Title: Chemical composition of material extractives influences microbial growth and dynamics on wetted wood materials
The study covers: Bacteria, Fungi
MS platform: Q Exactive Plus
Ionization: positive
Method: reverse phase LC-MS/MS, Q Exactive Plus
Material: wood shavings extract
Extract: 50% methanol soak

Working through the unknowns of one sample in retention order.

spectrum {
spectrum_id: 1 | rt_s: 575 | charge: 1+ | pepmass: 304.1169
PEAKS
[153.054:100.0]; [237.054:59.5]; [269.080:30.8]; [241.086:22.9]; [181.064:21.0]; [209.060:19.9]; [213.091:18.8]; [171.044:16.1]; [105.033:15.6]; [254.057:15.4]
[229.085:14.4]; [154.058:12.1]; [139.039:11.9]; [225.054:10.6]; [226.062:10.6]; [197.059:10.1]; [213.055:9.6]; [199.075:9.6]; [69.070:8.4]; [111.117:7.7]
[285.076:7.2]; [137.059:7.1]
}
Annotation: Tentative composition C16H18NO5+. (p = 0.66).
Assigned peaks: 69.070 = C5H9+; 105.033 = C7H5O+; 137.059 = C8H9O2+; 139.039 = C7H7O3+; 153.054 = C8H9O3+; 171.044 = C11H7O2+; 181.064 = C13H9O+; 197.059 = C13H9O2+; 199.075 = C13H11O2+; 209.060 = C14H9O2+ loss of C2H9NO3; 213.055 = C13H9O3+ loss of C3H9NO2; 213.091 = C14H13O2+ loss of C2H5NO3; 225.054 = C14H9O3+ loss of C2H9NO2; 229.085 = C14H13O3+ loss of C2H5NO2; 237.054 = C15H9O3+ loss of CH9NO2; 241.086 = C15H13O3+ loss of CH5NO2; 269.080 = C16H13O4+ loss of H2O + NH3

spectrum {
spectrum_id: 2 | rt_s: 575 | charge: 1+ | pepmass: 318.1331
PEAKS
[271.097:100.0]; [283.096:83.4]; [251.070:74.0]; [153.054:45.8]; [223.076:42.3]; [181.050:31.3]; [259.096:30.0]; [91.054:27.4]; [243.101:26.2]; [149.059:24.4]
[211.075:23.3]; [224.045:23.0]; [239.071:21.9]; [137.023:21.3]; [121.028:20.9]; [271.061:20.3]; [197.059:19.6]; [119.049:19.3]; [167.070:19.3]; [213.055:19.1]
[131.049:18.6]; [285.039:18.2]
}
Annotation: Tentative composition C17H20NO5+. (p = 0.54).
Assigned peaks: 91.054 = C7H7+; 119.049 = C8H7O+; 121.028 = C7H5O2+; 131.049 = C9H7O+; 137.023 = C7H5O3+; 149.059 = C9H9O2+; 153.054 = C8H9O3+; 167.070 = C9H11O3+; 181.050 = C9H9O4+; 197.059 = C13H9O2+; 211.075 = C14H11O2+; 213.055 = C13H9O3+; 223.076 = C15H11O2+ loss of C2H9NO3; 239.071 = C15H11O3+ loss of C2H9NO2; 243.101 = C15H15O3+ loss of C2H5NO2; 251.070 = C16H11O3+ loss of CH9NO2; 259.096 = C15H15O4+ loss of C2H5NO; 271.097 = C16H15O4+ loss of CH5NO; 283.096 = C17H15O4+ loss of H2O + NH3

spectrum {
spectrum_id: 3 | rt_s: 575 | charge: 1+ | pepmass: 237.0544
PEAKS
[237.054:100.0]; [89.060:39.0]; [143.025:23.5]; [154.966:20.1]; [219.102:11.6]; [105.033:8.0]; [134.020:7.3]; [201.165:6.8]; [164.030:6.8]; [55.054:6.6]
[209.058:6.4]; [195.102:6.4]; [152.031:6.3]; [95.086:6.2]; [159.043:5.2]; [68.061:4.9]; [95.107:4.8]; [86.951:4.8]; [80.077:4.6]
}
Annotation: Tentative composition C15H9O3+. Another ion of the same compound would help confirm this.

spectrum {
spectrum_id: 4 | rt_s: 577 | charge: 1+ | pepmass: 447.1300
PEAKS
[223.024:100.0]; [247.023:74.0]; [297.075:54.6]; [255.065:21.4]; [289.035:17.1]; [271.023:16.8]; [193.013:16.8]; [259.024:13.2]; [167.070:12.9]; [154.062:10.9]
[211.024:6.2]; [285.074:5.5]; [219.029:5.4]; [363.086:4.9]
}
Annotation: Tentative composition C22H23O10+. (p = 0.67).
Assigned peaks: 167.070 = C9H11O3+; 193.013 = C9H5O5+; 211.024 = C9H7O6+; 219.029 = C11H7O5+; 223.024 = C10H7O6+; 247.023 = C12H7O6+; 255.065 = C15H11O4+; 259.024 = C13H7O6+; 285.074 = C16H13O5+; 289.035 = C14H9O7+; 297.075 = C17H13O5+; 363.086 = C21H15O6+ loss of CH8O4

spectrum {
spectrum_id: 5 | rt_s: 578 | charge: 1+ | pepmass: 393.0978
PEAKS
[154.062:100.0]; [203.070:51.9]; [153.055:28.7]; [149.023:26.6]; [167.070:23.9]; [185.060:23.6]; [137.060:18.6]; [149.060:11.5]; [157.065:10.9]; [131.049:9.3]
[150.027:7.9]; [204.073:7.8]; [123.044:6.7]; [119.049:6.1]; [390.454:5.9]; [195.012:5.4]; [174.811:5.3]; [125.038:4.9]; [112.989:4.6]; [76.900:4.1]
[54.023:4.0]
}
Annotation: Tentative composition C20H18NaO7+. Another ion of the same compound would help confirm this. (p = 0.69).
Assigned peaks: 119.049 = C8H7O+; 123.044 = C7H7O2+; 131.049 = C9H7O+; 137.060 = C8H9O2+; 149.023 = C8H5O3+; 149.060 = C9H9O2+; 153.055 = C8H9O3+; 157.065 = C11H9O+; 167.070 = C9H11O3+; 185.060 = C12H9O2+; 203.070 = C12H11O3+

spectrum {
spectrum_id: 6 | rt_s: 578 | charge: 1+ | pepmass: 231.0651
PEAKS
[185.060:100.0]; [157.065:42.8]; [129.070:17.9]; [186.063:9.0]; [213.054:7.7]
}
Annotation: The ion is C11H12NaO4+. Another ion of the same compound would help confirm this.

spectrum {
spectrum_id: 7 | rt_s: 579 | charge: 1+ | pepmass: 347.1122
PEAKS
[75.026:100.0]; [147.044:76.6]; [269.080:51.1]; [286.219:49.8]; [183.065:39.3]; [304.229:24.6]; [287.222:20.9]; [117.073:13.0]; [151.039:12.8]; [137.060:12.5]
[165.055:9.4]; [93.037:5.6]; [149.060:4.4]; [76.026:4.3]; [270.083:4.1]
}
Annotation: Tentative composition C18H19O7+. This scan alone may not settle the call. Much of the strong signal is not assigned to this ion.

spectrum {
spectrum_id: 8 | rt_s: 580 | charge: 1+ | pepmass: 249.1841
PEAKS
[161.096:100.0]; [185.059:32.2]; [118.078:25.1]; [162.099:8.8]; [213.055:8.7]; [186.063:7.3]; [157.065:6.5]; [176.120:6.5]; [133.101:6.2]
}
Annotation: Likely formula C16H24O2 ([M+H]+, ion C16H25O2+). (p = 0.73).
Assigned peaks: 133.101 = C10H13+; 161.096 = C11H13O+ loss of C5H12O
